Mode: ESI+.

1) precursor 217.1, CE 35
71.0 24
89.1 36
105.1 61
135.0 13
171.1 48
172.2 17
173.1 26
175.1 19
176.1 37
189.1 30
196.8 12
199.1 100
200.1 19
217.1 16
Ion formula probably C10H17O5+. This spectrum alone may not be enough to confirm it. Observed at 924 s.

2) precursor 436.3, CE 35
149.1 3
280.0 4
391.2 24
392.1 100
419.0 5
Ion formula probably C26H46NO4+. This spectrum alone may not be enough to confirm it. Observed at 770 s.

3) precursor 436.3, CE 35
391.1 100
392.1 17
Ion formula probably C26H46NO4+. This spectrum alone may not be enough to confirm it. Observed at 520 s.

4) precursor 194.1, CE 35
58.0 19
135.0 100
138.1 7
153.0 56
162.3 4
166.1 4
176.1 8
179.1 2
Ion formula probably C11H16NO2+. This spectrum alone may not be enough to confirm it. Observed at 824 s.

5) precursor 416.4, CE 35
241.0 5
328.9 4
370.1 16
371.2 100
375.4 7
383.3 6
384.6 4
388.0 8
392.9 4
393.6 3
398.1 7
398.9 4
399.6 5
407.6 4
Ion formula probably C24H50NO4+. This spectrum alone may not be enough to confirm it. Observed at 773 s.

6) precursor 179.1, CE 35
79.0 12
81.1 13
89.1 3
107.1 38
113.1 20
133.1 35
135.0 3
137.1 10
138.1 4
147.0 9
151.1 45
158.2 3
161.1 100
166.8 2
Ion formula probably C10H11O3+. This spectrum alone may not be enough to confirm it. Observed at 581 s.

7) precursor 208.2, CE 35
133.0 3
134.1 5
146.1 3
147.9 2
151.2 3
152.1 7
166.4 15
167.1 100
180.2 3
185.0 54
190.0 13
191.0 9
Ion formula probably C10H26NO3+. This spectrum alone may not be enough to confirm it. Observed at 521 s.

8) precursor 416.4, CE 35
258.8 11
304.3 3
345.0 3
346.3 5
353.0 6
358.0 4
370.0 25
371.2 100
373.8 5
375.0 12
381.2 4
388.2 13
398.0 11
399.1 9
Ion formula probably C24H50NO4+. This spectrum alone may not be enough to confirm it. Observed at 574 s.

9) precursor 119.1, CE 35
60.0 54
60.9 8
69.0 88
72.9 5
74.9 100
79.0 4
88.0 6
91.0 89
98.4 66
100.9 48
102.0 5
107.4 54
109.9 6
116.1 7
Ion formula probably C6H15O2+. This spectrum alone may not be enough to confirm it. Observed at 701 s.

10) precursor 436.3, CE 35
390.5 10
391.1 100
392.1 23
Ion formula probably C26H46NO4+. This spectrum alone may not be enough to confirm it. Observed at 584 s.

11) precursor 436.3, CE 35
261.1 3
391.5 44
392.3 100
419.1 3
Ion formula probably C26H46NO4+. This spectrum alone may not be enough to confirm it. Observed at 734 s.

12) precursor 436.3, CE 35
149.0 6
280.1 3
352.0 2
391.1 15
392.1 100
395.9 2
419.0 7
Ion formula probably C26H46NO4+. This spectrum alone may not be enough to confirm it. Observed at 913 s.

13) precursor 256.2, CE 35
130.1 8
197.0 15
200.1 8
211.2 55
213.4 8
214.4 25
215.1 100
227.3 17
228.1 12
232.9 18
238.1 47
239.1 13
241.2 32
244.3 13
Ion formula probably C13H22NO4+. This spectrum alone may not be enough to confirm it. Observed at 605 s.

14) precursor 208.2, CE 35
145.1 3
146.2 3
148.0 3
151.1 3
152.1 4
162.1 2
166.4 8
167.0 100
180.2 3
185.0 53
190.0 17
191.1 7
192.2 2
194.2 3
Ion formula probably C10H26NO3+. This spectrum alone may not be enough to confirm it. Observed at 558 s.

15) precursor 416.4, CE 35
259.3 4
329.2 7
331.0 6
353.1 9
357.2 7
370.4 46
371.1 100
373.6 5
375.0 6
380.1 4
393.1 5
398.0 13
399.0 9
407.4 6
Ion formula probably C24H50NO4+. This spectrum alone may not be enough to confirm it. Observed at 834 s.

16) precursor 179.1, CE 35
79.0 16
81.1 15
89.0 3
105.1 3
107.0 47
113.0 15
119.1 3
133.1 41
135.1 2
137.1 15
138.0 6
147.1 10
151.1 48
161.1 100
Ion formula probably C10H11O3+. This spectrum alone may not be enough to confirm it. Observed at 607 s.

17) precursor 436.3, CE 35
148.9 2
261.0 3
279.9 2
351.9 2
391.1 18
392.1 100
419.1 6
Ion formula probably C26H46NO4+. This spectrum alone may not be enough to confirm it. Observed at 829 s.

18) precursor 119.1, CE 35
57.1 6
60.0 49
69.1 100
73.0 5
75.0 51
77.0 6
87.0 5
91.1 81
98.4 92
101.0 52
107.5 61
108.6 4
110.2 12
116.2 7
Ion formula probably C6H15O2+. This spectrum alone may not be enough to confirm it. Observed at 725 s.

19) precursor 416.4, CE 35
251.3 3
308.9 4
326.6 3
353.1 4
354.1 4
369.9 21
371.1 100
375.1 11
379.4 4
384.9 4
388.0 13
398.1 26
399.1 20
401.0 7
Ion formula probably C24H50NO4+. This spectrum alone may not be enough to confirm it. Observed at 452 s.

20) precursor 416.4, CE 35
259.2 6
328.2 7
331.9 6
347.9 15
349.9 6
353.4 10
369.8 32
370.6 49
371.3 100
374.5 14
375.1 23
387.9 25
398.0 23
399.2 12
Ion formula probably C24H50NO4+. This spectrum alone may not be enough to confirm it. Observed at 903 s.

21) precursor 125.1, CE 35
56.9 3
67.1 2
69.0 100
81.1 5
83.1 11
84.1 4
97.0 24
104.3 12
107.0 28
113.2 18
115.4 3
Ion formula probably C7H13N2+. This spectrum alone may not be enough to confirm it. Observed at 955 s.

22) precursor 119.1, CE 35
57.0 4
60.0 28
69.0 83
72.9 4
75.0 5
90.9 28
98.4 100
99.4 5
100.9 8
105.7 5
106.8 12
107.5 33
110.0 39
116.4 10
Ion formula probably C6H15O2+. This spectrum alone may not be enough to confirm it. Observed at 970 s.

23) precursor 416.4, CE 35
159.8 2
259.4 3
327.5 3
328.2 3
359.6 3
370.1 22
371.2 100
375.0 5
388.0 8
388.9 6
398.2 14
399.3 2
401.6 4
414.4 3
Ion formula probably C24H50NO4+. This spectrum alone may not be enough to confirm it. Observed at 508 s.

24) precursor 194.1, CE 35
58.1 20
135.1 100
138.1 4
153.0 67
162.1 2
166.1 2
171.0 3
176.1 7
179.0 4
Ion formula probably C11H16NO2+. This spectrum alone may not be enough to confirm it. Observed at 792 s.
Structure candidates, most likely first: (3-carboxyphenyl)methyl-trimethylazanium, C[N+](C)(C)Cc1cccc(C(=O)O)c1 as [M]+: 22%; (4-carboxyphenyl)methyl-trimethylazanium, C[N+](C)(C)Cc1ccc(C(=O)O)cc1 as [M]+: 13%; 1,3-Benzodioxolylbutanamine, CCC(N)Cc1ccc2c(c1)OCO2 as [M+H]+: 3%; not listed: 62%

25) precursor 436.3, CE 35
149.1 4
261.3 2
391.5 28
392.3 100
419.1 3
Ion formula probably C26H46NO4+. This spectrum alone may not be enough to confirm it. Observed at 960 s.

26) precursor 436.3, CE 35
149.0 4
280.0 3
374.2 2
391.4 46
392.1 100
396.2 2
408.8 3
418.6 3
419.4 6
Ion formula probably C26H46NO4+. This spectrum alone may not be enough to confirm it. Observed at 890 s.

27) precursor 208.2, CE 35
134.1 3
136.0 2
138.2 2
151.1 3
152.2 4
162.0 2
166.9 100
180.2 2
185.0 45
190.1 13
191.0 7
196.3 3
Ion formula probably C10H26NO3+. This spectrum alone may not be enough to confirm it. Observed at 649 s.

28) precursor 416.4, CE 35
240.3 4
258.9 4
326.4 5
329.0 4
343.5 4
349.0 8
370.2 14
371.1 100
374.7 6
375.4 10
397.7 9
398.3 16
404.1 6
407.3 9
Ion formula probably C24H50NO4+. This spectrum alone may not be enough to confirm it. Observed at 979 s.

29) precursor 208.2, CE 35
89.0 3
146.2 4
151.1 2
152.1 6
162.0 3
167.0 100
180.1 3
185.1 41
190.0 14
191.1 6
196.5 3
Ion formula probably C10H26NO3+. This spectrum alone may not be enough to confirm it. Observed at 688 s.

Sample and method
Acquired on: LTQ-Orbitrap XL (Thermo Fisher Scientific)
Sample metadata: blank or medium control
Study: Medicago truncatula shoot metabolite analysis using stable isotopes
